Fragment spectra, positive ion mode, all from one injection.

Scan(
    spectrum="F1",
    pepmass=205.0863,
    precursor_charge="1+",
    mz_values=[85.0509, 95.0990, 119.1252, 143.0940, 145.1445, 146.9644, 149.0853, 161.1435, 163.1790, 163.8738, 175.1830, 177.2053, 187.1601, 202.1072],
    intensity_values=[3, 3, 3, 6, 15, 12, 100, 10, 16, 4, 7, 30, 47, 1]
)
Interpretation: Ion formula probably C12H13O3+. This scan alone may not settle the call. Much of the strong signal is not assigned to this ion. It comes off at 800 s.

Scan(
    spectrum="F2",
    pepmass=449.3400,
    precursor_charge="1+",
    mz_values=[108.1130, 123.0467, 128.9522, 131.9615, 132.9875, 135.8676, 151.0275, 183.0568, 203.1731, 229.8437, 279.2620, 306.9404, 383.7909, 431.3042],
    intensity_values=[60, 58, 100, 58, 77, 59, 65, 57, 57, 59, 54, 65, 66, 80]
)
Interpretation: Ion formula probably C26H45N2O4+. This scan alone may not settle the call. It comes off at 804 s.

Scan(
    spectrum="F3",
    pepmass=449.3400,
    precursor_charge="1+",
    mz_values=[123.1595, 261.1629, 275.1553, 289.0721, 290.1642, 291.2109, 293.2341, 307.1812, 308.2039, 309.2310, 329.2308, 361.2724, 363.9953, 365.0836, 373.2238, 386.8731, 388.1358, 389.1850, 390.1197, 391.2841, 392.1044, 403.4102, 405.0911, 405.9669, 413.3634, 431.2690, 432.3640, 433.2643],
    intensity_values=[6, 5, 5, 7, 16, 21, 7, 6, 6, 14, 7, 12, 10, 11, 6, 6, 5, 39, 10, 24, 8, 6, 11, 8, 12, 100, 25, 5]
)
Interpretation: Ion formula probably C26H45N2O4+. This scan alone may not settle the call. It comes off at 805 s.

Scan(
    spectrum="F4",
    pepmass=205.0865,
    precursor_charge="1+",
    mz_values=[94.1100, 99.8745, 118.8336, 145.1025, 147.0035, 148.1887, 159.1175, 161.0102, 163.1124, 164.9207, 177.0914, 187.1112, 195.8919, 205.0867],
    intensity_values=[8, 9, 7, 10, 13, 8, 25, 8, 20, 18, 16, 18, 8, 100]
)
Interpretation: Ion formula probably C12H13O3+. This scan alone may not settle the call. It comes off at 810 s.

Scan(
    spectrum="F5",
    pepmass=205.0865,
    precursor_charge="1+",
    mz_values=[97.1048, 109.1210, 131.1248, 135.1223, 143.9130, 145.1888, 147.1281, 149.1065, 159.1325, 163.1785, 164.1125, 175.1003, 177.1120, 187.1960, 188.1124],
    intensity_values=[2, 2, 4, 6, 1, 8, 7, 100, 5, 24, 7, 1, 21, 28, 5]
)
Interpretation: Ion formula probably C12H13O3+. This scan alone may not settle the call. Much of the strong signal is not assigned to this ion. It comes off at 810 s.

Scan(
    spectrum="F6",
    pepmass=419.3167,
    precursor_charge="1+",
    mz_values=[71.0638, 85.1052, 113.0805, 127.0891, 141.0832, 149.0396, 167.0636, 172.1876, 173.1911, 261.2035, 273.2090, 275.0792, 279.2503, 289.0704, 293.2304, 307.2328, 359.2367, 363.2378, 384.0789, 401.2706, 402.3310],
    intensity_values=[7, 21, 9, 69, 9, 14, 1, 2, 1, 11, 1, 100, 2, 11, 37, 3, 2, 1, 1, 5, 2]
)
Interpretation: Ion formula probably C26H43O4+. This scan alone may not settle the call. Much of the strong signal is not assigned to this ion. It comes off at 811 s.

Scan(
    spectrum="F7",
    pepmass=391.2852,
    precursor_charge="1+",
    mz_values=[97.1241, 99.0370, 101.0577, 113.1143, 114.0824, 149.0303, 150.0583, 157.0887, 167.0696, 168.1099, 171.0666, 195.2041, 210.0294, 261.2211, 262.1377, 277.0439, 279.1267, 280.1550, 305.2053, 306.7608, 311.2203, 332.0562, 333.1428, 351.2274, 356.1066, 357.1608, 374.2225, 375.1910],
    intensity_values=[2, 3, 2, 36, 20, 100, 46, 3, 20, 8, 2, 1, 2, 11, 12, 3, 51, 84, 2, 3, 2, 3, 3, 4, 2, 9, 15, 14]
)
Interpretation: Ion formula probably C24H39O4+. This scan alone may not settle the call. Much of the strong signal is not assigned to this ion. It comes off at 814 s.

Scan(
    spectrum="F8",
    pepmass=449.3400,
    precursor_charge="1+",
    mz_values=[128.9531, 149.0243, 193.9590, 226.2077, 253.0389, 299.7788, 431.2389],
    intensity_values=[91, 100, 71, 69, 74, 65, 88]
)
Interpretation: Ion formula probably C26H45N2O4+. This scan alone may not settle the call. It comes off at 817 s.

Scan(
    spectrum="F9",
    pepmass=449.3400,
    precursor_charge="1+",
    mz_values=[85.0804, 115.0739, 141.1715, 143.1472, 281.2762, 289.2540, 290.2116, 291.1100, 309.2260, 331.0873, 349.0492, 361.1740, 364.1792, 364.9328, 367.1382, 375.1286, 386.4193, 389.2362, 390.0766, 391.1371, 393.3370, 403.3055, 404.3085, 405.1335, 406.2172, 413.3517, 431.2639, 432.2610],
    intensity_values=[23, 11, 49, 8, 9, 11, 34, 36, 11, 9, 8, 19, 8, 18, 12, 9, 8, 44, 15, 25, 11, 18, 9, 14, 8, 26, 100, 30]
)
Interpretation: Ion formula probably C26H45N2O4+. This scan alone may not settle the call. Much of the strong signal is not assigned to this ion. It comes off at 818 s.

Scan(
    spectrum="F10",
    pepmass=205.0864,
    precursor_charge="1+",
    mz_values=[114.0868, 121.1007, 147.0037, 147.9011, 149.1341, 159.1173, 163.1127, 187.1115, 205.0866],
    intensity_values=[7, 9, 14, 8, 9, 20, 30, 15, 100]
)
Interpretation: Ion formula probably C12H13O3+. This scan alone may not settle the call. It comes off at 820 s.

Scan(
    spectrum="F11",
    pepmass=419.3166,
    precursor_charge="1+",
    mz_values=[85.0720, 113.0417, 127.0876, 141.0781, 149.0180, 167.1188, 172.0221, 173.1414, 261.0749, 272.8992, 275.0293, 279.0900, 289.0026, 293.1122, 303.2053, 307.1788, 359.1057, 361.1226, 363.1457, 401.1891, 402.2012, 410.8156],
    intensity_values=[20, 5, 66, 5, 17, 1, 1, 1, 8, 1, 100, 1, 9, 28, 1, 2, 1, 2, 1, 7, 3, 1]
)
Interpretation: Composition C26H43O4+; not identified further. This scan alone may not settle the call. Much of the strong signal is not assigned to this ion. It comes off at 822 s.

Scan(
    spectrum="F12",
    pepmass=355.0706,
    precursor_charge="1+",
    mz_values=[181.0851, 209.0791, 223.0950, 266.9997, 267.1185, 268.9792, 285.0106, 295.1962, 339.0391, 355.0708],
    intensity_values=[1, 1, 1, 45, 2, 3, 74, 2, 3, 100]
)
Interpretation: Reads as siloxane background ion. Estimated probability 0.95. It comes off at 823 s.

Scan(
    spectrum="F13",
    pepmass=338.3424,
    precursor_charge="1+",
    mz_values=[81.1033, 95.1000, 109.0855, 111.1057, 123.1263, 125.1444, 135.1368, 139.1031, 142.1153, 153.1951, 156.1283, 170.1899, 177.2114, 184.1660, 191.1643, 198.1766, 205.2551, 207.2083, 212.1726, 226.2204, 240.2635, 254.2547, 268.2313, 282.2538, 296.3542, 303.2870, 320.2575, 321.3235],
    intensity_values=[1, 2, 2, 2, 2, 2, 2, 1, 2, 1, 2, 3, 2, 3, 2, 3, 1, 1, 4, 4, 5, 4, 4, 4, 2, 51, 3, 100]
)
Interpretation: Ion formula probably C22H44NO+. This scan alone may not settle the call. Much of the strong signal is not assigned to this ion. It comes off at 826 s.

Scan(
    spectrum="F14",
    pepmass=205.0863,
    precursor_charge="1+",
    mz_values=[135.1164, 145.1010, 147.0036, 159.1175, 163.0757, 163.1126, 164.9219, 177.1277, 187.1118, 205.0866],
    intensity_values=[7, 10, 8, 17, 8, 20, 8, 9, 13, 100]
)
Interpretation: Ion formula probably C12H13O3+. This scan alone may not settle the call. It comes off at 830 s.

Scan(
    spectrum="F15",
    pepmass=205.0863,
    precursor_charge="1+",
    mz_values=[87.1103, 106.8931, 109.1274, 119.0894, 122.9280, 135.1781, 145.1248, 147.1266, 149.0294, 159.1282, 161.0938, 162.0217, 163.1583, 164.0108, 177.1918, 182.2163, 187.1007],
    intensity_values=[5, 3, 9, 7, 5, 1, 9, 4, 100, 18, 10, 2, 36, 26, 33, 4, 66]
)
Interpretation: Ion formula probably C12H13O3+. This scan alone may not settle the call. Much of the strong signal is not assigned to this ion. It comes off at 831 s.

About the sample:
MS platform: LTQ Velos ETD
Method: LC-MS/MS lipidomics, positive mode
Run type: blank
Data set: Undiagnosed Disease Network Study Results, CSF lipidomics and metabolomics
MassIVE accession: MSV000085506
